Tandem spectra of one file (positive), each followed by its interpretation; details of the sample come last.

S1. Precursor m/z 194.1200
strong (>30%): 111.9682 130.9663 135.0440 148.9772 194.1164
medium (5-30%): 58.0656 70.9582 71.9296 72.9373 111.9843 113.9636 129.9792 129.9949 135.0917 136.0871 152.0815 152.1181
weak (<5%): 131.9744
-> Ion C11H16NO2+, likely [M+H]+ of C11H15NO2; structure open. RT = 9.2 min

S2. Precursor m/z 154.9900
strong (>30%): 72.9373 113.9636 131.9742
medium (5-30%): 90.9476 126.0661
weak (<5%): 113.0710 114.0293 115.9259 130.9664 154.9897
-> Likely inorganic or metal-containing ion. (p = 0.80). RT = 9.3 min

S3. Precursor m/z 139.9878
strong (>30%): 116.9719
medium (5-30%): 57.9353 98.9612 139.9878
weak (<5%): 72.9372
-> Likely inorganic or metal-containing ion. (p = 0.80). RT = 9.5 min

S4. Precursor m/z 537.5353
strong (>30%): 281.2948 [C18H37N2+] 282.2788 [C18H36NO+]
medium (5-30%): 283.2821 299.3048 [C18H39N2O+]
weak (<5%): 195.1628
-> [M+H]+ of C34H68N2O2; a weak lead is N-[2-(hexadecanoylamino)ethyl]hexadecanamide, CCCCCCCCCCCCCCCC(=O)NCCNC(=O)CCCCCCCCCCCCCCC or something close to it. Class: Fatty Acyls. (p = 0.68). RT = 9.5 min.
Ranked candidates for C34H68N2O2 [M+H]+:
N-[2-(hexadecanoylamino)ethyl]hexadecanamide, CCCCCCCCCCCCCCCC(=O)NCCNC(=O)CCCCCCCCCCCCCCC: 0.68
other: 0.32

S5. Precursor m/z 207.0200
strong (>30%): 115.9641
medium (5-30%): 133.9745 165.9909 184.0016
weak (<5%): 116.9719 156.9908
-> Likely inorganic or metal-containing ion. A better scan would help confirm this. (p = 0.78). RT = 9.6 min

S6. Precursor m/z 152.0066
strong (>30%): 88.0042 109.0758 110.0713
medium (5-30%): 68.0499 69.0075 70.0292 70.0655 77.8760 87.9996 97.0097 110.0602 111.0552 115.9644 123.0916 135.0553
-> No confident formula. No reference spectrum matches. RT = 9.5 min

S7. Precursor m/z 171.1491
strong (>30%): 72.0447 [C3H6NO+ loss of C6H13N] 89.0710 [C3H9N2O+ loss of C6H10] 171.1493 [C9H19N2O+ (precursor)]
medium (5-30%): 72.9374 83.0857 [C6H11+ loss of C3H8N2O] 116.9718
weak (<5%): 55.0547 [C4H7+] 89.9396 90.9479 147.9693 148.9783 152.0925
-> Tentatively 3-Cyclohexyl-1,1-dimethylurea, CN(C)C(=O)NC1CCCCC1 (C9H18N2O, [M+H]+). (p = 0.59). RT = 9.5 min.
Ranked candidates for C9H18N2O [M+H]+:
3-Cyclohexyl-1,1-dimethylurea, CN(C)C(=O)NC1CCCCC1: 0.59
other: 0.41

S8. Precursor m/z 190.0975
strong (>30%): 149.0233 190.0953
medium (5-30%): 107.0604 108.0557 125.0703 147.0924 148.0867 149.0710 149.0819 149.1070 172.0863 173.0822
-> Precursor loses H2O to 172.0863, C2H2O to 148.0867. Small ions: 172.0863 C10H10N3+, 149.0819 C7H9N4+, 148.0867 C8H10N3+, 108.0557 C5H6N3+, 107.0604 C6H7N2+. No confident formula. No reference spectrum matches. RT = 9.3 min

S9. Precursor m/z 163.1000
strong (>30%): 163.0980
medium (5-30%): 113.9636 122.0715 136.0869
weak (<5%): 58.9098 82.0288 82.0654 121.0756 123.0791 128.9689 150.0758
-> Tentative composition C8H11N4+. RT = 9.4 min

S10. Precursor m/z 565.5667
strong (>30%): 281.2951 [C18H37N2+] 282.2784 [C18H36NO+] 310.3096 [C20H40NO+]
medium (5-30%): 189.2186 206.8541 309.3260 [C20H41N2+] 311.3154 348.2427 474.9731
-> Likely N-[2-(hexadecanoylamino)ethyl]octadecanamide, CCCCCCCCCCCCCCCCCC(=O)NCCNC(=O)CCCCCCCCCCCCCCC or a close isomer (C36H72N2O2, [M+H]+). (p = 0.72). RT = 9.5 min.
Ranked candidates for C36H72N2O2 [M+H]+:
N-[2-(hexadecanoylamino)ethyl]octadecanamide, CCCCCCCCCCCCCCCCCC(=O)NCCNC(=O)CCCCCCCCCCCCCCC: 0.72
other: 0.28

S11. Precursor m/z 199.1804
strong (>30%): 74.0966 [C4H12N+] 117.9594 199.1806 [C11H23N2O+ (precursor)]
medium (5-30%): 76.9332 100.0756 [C5H10NO+ loss of C6H13N] 115.9642 135.9703 158.1549 [C9H20NO+ loss of C2H3N]
weak (<5%): 59.9153 69.0664 72.0446 [C3H6NO+] 112.0081 170.8838
-> Ion C11H23N2O+, likely [M+H]+ of C11H22N2O; structure open. (p = 0.76). RT = 9.3 min.
Ranked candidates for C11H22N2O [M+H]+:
3-cyclohexyl-1,1-diethylurea, CCN(CC)C(=O)NC1CCCCC1: 0.49
other: 0.51

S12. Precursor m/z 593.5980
strong (>30%): 310.3095 [C20H40NO+]
medium (5-30%): 309.3260 [C20H41N2+] 311.3130 327.3369 [C20H43N2O+]
weak (<5%): 328.3382 338.3419 593.5950 [C38H77N2O2+ (precursor)]
-> Likely CCCCCCCCCCCCCCCCCC(=O)NCCNC(=O)CCCCCCCCCCCCCCCCC or a close isomer (C38H76N2O2, [M+H]+). (p = 0.75). RT = 9.5 min.
Ranked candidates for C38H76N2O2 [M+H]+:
CCCCCCCCCCCCCCCCCC(=O)NCCNC(=O)CCCCCCCCCCCCCCCCC: 0.75
other: 0.25

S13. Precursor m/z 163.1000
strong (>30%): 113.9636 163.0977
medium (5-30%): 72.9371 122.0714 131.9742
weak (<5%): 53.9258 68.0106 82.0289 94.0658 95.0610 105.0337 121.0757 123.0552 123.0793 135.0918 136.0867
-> Small ions: 95.0610 C5H7N2+. No confident formula. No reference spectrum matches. RT = 9.3 min

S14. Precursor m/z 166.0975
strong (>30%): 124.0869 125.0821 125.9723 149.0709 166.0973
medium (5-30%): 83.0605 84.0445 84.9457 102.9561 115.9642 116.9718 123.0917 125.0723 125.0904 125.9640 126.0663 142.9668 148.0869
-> Ion C8H12N3O+, likely [M+H]+ of C8H11N3O; structure open. RT = 9.5 min

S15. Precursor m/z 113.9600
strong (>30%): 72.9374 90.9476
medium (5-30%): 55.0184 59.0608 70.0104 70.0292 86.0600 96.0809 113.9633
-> Likely inorganic or metal-containing ion. (p = 0.80). RT = 9.3 min

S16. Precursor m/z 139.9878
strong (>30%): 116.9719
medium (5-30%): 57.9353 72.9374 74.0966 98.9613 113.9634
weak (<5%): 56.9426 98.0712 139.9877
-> Probably not a sample metabolite as such: nickel adduct ion, NiC4H6N2+. (p = 0.60). RT = 9.2 min

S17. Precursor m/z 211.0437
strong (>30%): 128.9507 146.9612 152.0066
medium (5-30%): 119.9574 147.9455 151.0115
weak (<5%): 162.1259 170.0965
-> Likely inorganic or metal-containing ion. (p = 0.80). RT = 9.1 min

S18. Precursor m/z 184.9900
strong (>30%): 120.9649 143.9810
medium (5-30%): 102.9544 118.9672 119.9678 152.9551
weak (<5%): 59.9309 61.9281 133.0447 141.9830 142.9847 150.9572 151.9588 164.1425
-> Likely inorganic or metal-containing ion. (p = 0.80). RT = 9.4 min

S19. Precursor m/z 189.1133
strong (>30%): 148.0860 [C8H10N3+ loss of C2H3N] 189.1139 [C10H13N4+ (precursor)]
medium (5-30%): 107.0604 [C6H7N2+ loss of C4H6N2] 125.0710 145.8943 148.0765 149.0230 172.0869 [C10H10N3+ loss of NH3]
weak (<5%): 54.9115 112.8922
-> Composition C10H13N4+; not identified further. A better scan would help confirm this. (p = 0.98). RT = 9.3 min

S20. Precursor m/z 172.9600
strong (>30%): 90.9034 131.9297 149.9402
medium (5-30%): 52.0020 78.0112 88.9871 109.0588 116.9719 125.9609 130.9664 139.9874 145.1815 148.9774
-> Likely inorganic or metal-containing ion. (p = 0.80). RT = 9.3 min

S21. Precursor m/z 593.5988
strong (>30%): 309.3268 [C20H41N2+] 310.3093 [C20H40NO+]
medium (5-30%): 97.0944 121.8376 231.0592 311.3113 327.3376 [C20H43N2O+] 414.8488 512.5308 582.7640
weak (<5%): 129.1689
-> Likely CCCCCCCCCCCCCCCCCC(=O)NCCNC(=O)CCCCCCCCCCCCCCCCC or a close isomer (C38H76N2O2, [M+H]+). (p = 0.74). RT = 9.4 min.
Ranked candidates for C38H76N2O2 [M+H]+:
CCCCCCCCCCCCCCCCCC(=O)NCCNC(=O)CCCCCCCCCCCCCCCCC: 0.74
other: 0.26

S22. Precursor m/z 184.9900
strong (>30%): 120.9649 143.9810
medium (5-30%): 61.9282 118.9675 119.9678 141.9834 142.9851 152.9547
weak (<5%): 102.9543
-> Likely inorganic or metal-containing ion. (p = 0.80). RT = 9.6 min

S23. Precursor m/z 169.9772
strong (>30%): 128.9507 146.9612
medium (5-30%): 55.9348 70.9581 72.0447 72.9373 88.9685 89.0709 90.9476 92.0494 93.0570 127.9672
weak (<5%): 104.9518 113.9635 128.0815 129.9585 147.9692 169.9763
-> Likely inorganic or metal-containing ion. (p = 0.80). RT = 9.2 min

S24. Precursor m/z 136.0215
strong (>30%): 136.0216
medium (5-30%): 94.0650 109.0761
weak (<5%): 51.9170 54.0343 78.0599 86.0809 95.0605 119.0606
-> Tentative composition C7H6NS+. RT = 9.4 min

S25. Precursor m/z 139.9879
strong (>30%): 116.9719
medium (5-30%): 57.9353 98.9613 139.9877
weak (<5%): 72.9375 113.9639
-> Probably not a sample metabolite as such: nickel adduct ion, NiC4H6N2+. (p = 0.60). RT = 9.3 min

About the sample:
Organism: Rattus norvegicus
Acquired on: Q Exactive
Setting: site NY
Material: cecum
Extract: 50% MeOH
Method: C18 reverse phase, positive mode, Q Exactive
Dataset: CMI - SEED - Cecum Metabolomics
Repository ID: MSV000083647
